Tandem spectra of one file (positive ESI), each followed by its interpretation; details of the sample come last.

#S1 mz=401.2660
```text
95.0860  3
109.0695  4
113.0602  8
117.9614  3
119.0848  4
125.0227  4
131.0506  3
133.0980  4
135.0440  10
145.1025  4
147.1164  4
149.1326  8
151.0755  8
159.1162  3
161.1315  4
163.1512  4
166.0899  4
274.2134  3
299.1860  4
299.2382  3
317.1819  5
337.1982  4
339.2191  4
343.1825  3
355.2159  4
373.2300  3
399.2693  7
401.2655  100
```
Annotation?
By mass alone: 159.1162 C12H15+, 149.1326 C11H17+, 147.1164 C11H15+, 119.0848 C9H11+, 113.0602 C6H9O2+, 95.0860 C7H11+. Eluted at 640 s.

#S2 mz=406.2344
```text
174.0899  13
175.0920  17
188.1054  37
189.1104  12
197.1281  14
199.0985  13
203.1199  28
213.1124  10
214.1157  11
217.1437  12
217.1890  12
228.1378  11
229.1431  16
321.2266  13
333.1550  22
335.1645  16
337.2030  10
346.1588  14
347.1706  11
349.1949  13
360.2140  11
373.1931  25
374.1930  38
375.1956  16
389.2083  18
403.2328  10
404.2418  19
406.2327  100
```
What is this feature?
Best ion formula, uncertain: C24H33NNaO3+. This ion alone may not settle the call. Eluted at 609 s.

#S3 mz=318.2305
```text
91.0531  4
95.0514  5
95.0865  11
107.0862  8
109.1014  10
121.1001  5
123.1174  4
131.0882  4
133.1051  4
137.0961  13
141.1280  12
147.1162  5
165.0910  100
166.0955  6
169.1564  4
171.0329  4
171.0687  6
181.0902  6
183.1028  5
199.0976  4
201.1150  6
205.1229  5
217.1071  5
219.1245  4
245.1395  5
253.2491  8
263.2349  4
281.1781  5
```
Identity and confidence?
By mass alone: 141.1280 C9H17O+, 109.1014 C8H13+, 107.0862 C8H11+. Eluted at 598 s.

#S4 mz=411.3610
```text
95.0873  50
105.0705  35 = C8H9+
107.0862  47 = C8H11+
109.1014  74 = C8H13+
119.0864  63 = C9H11+
121.1009  65 = C9H13+
123.1179  36
133.1011  80 = C10H13+
135.1160  52 = C10H15+
147.1172  63 = C11H15+
149.1322  65 = C11H17+
159.1165  28 = C12H15+
161.1329  98 = C12H17+
163.1477  55 = C12H19+
175.1479  100 = C13H19+
177.1628  66 = C13H21+
187.1481  32 = C14H19+
189.1633  69 = C14H21+
191.1786  76 = C14H23+
201.1624  51
203.1786  89 = C15H23+
205.1931  33
215.1782  57
217.1949  32 = C16H25+
229.1930  53
283.2403  29
393.3490  34
411.3607  44 = C29H47O+ precursor
```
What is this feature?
Ion C29H47O+, likely [M+H]+ of C29H46O; structure open. Likely class: Prenol lipids. Estimated probability 0.83. Eluted at 627 s.
Candidates for C29H46O [M+H]+, with the chance of each: CC1(C)CCC2CCC3(C)C(=CCC4C5(C)CCC(=O)C(C)(C)C5CCC43C)C2C1 26% | CC1CCC2(C)CCC3(C)C(=CCC4C5(C)CCC(=O)C(C)C5CCC43C)C2C1C 3% | not listed 71%

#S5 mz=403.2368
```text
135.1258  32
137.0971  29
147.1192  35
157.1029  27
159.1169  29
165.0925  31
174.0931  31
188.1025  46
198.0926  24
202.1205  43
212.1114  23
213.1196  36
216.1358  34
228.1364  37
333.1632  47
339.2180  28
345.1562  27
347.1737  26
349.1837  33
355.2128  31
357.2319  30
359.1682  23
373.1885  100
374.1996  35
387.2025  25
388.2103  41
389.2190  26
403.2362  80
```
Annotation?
Neutral losses: CH2O2 to 357.2319. By mass alone: 159.1169 C12H15+. Eluted at 611 s.

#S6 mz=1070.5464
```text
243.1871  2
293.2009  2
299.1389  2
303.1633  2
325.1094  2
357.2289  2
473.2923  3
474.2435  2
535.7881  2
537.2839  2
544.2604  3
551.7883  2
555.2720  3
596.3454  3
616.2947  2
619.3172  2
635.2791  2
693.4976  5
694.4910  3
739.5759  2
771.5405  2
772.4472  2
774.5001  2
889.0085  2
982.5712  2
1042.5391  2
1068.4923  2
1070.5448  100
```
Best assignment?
Tentatively CCC(C)C1NC(=O)C(Cc2c[nH]c3ccccc23)NC(=O)C(Cc2ccccc2)NC(=O)C(Cc2ccccc2)NC(=O)C2CCCN2C(=O)C(CC(C)C)NC(=O)C(CC(C)C)NC(=O)C(CCSC)NC1=O or a related isomer (C57H77N9O8S, [M+Na]+). This ion alone may not settle the call. Estimated probability 0.51. Eluted at 611 s.

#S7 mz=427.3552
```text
109.1021  8 = C8H13+
137.0982  9
145.1008  7 = C11H13+
149.0997  7
149.1323  7 = C11H17+
151.0744  53 = C9H11O2+
163.0771  9
165.0908  100 = C10H13O2+
166.0935  9
173.0933  12
189.1602  9
190.0931  9
191.1077  8
203.1057  7 = C13H15O2+
203.1814  11
205.1234  16
221.1107  8
231.1429  7
231.1792  7
277.2140  7
313.2031  6
317.1760  11
321.2083  16
339.2190  36
356.2168  8
357.2235  17
358.2341  9
425.3033  16
```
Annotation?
Best ion formula, uncertain: C29H47O2+. Estimated probability 0.83. Eluted at 628 s.
Candidates for C29H46O2 [M+H]+, with the chance of each: CCCCCC=CCC=CCCCCCCCC1(C)CCc2cc(O)c(C)c(C)c2O1 30% | CC(C)=CCCC(C)=CCCC(C)CCCC1(C)CCc2c(C)c(O)c(C)c(C)c2O1 10% | not listed 60%

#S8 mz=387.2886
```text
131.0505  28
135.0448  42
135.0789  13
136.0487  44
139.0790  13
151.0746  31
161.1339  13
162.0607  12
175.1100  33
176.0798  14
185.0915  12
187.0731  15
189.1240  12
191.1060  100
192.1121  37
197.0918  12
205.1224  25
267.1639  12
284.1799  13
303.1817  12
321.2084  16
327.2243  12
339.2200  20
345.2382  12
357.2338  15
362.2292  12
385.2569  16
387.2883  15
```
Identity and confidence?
Best ion formula, uncertain: C25H39O3+. Some main peaks are unassigned, so the spectrum may be mixed. Eluted at 618 s.

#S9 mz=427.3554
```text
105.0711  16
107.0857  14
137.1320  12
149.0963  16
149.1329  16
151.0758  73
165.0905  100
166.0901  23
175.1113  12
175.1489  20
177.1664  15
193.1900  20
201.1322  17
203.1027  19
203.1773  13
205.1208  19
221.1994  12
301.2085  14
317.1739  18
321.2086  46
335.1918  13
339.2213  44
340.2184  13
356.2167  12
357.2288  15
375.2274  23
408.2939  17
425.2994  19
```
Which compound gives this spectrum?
Best ion formula, uncertain: C29H47O2+. Some main peaks are unassigned, so the spectrum may be mixed. Eluted at 629 s.

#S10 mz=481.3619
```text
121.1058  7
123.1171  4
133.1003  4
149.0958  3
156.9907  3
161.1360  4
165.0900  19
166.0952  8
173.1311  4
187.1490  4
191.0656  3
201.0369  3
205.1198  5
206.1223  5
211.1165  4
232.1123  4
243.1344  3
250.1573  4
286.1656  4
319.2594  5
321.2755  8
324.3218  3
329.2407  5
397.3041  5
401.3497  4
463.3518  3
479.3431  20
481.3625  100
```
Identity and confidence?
Neutral losses: H2O to 463.3518. By mass alone: 123.1171 C9H15+. Eluted at 617 s.

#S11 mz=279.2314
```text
91.0552  17 = C7H7+
93.0708  16 = C7H9+
95.0864  99 = C7H11+
105.0711  25
107.0862  25 = C8H11+
109.1019  100 = C8H13+
119.0864  20 = C9H11+
121.1014  23 = C9H13+
123.1171  59 = C9H15+
131.0862  32 = C10H11+
133.1006  18 = C10H13+
135.1167  27 = C10H15+
137.0940  10
137.1330  17 = C10H17+
145.1013  29 = C11H13+
147.1157  20
149.0961  12 = C10H13O+
149.1322  21 = C11H17+
151.1451  9
159.1168  15
161.1304  9
163.1104  10
163.1472  9 = C12H19+
173.1326  20
177.1302  12
187.1452  20
243.2078  8
279.2300  27 = C18H31O2+ precursor
```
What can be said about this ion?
Likely the lipid FA 18:3 (C18H30O2, [M+H]+). Estimated probability 0.79. Eluted at 620 s.

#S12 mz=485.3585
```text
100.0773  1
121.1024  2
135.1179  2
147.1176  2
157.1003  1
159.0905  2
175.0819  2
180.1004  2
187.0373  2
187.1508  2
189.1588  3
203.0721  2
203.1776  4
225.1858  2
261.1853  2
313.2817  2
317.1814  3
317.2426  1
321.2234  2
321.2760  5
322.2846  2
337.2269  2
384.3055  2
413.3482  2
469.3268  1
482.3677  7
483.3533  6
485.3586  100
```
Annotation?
By mass alone: 157.1003 C12H13+, 147.1176 C11H15+. Eluted at 626 s.

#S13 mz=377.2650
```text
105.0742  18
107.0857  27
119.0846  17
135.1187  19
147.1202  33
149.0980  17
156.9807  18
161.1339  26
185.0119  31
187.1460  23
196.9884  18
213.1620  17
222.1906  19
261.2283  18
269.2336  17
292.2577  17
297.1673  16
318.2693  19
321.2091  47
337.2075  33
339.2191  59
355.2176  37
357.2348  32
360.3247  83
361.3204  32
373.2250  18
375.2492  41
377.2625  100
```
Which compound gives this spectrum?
By mass alone: 119.0846 C9H11+, 107.0857 C8H11+. Eluted at 608 s.

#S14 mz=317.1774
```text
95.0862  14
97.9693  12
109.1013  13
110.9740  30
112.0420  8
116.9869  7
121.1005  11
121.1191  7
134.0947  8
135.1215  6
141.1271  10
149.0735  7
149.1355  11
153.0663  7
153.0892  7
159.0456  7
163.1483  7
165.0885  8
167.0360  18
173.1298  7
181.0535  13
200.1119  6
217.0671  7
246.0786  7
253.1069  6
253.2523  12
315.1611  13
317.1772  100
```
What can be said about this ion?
By mass alone: 163.1483 C12H19+, 121.1005 C9H13+, 109.1013 C8H13+, 95.0862 C7H11+. Eluted at 622 s.

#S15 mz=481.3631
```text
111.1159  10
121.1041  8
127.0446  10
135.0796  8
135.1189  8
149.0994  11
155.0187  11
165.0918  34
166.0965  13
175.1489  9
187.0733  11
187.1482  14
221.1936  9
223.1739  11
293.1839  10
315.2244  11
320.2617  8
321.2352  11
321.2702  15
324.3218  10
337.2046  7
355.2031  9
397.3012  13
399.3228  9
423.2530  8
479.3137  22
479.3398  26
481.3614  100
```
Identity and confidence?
By mass alone: 165.0918 C10H13O2+. Eluted at 608 s.

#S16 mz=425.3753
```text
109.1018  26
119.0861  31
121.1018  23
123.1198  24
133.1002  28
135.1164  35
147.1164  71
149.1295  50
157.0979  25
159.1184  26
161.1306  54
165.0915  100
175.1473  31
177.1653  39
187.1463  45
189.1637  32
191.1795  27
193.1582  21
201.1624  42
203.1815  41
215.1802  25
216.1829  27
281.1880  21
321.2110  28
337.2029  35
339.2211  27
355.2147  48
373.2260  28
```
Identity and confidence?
The ion is C30H49O+. Eluted at 648 s.

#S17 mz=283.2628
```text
91.0557  20
93.0708  64 = C7H9+
95.0865  48 = C7H11+
97.0650  38 = C6H9O+
97.1021  20 = C7H13+
107.0868  100
109.1016  64 = C8H13+
111.0811  42 = C7H11O+
121.1012  71 = C9H13+
122.1050  17
123.1163  22 = C9H15+
125.0947  45
135.1172  77 = C10H15+
136.1199  21
137.1331  19 = C10H17+
139.1116  31 = C9H15O+
149.1321  86 = C11H17+
153.1266  22 = C10H17O+
163.1482  42
164.1506  24
167.1472  18
177.1624  31
181.1551  21
191.1778  26
209.1060  16
223.1143  17
247.2420  28 = C18H31+ (2 H2O lost)
267.1600  18
```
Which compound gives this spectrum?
Ion C18H35O2+, likely [M+H]+ of C18H34O2; structure open. Estimated probability 0.85. Eluted at 618 s.

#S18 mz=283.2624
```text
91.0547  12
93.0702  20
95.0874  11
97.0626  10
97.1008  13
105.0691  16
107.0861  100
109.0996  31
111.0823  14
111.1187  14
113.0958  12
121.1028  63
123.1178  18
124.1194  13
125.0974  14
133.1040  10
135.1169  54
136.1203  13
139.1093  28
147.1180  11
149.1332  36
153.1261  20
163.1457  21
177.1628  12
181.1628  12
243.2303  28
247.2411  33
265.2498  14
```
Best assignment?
The ion is C18H35O2+. This scan alone may not settle the call. Eluted at 636 s.

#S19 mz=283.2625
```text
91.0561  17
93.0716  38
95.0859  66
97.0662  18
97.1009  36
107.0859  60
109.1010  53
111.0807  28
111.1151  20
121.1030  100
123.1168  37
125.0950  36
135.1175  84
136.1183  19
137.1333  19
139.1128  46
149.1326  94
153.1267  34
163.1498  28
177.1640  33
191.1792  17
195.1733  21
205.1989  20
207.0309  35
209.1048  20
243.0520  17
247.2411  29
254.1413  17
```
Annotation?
Ion C18H35O2+, likely [M+H]+ of C18H34O2; structure open. Eluted at 603 s.

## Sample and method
Organism or sample type: Homo sapiens
Instrument: maXis
Preparation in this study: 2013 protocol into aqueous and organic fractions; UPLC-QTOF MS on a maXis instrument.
Method: aqueous extract, maXis
Material: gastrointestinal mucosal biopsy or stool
Data set: Human dataset
